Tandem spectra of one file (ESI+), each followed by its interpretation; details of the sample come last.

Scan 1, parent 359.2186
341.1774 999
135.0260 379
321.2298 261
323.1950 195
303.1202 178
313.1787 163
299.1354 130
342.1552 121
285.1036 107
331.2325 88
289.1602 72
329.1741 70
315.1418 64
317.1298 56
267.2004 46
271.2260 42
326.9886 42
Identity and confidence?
The ion is C22H31O4+. This scan alone may not settle the call. Some main peaks are unassigned, so the spectrum may be mixed. Retention time: 12.1 min.

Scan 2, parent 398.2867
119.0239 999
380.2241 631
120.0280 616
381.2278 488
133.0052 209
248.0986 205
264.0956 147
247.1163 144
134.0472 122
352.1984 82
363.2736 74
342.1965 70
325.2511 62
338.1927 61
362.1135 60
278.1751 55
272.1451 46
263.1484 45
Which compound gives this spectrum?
Tentative composition C22H40NO5+. This scan alone may not settle the call. Some main peaks are unassigned, so the spectrum may be mixed. Retention time: 12.1 min.

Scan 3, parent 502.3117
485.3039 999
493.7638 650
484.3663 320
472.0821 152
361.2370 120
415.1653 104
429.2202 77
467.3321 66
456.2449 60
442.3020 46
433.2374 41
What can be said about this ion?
Tentative composition C29H44NO6+. This scan alone may not settle the call. Some main peaks are unassigned, so the spectrum may be mixed. Retention time: 12.1 min.

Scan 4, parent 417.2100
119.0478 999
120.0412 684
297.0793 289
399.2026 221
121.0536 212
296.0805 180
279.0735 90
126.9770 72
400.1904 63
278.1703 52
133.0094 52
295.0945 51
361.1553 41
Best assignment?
Ranked ion formulas (unconfirmed): C19H34N2O6P+ (score 0.28, explains 40%). Retention time: 12.1 min.

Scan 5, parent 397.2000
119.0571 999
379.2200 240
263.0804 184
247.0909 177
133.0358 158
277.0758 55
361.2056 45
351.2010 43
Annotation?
Tentative composition C22H26FN4O2+. This scan alone may not settle the call. Retention time: 12.2 min.

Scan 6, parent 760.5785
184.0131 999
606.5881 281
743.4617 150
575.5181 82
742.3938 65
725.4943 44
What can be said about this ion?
Tentative composition C42H83NO8P+. This scan alone may not settle the call. Retention time: 12.3 min.

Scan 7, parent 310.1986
265.1777 999 C16H25O3+
97.0640 262 C6H9O+
222.1188 225
209.1163 205 C12H17O3+
254.1448 187
225.1094 115 C12H17O4+
191.1039 90
115.0380 85 C5H7O3+
221.1160 79 C13H17O3+
208.1022 61
163.0725 58
149.0958 54 C10H13O+
163.1119 45
159.0410 44
157.8740 43
245.8411 41
Identity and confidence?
Tentative composition C17H28NO4+. This scan alone may not settle the call. Retention time: 12.3 min.

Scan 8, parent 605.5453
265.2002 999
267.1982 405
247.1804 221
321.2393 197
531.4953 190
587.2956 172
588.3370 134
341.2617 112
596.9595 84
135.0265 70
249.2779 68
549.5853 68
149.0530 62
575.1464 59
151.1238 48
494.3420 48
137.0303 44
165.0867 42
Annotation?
The ion is C39H73O4+. This scan alone may not settle the call. Retention time: 12.3 min.

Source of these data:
Organism or sample type: Homo sapiens
Acquired on: LTQ Orbitrap Velos
Preparation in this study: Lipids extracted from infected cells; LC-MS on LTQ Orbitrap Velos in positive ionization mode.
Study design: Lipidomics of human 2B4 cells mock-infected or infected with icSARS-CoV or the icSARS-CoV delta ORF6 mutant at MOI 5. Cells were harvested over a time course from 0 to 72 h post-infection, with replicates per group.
Dose: MOI 5
Time: 24 h post-infection
Treatment: icSARS-CoV infection
Material: cells
Strain: 2B4
Method: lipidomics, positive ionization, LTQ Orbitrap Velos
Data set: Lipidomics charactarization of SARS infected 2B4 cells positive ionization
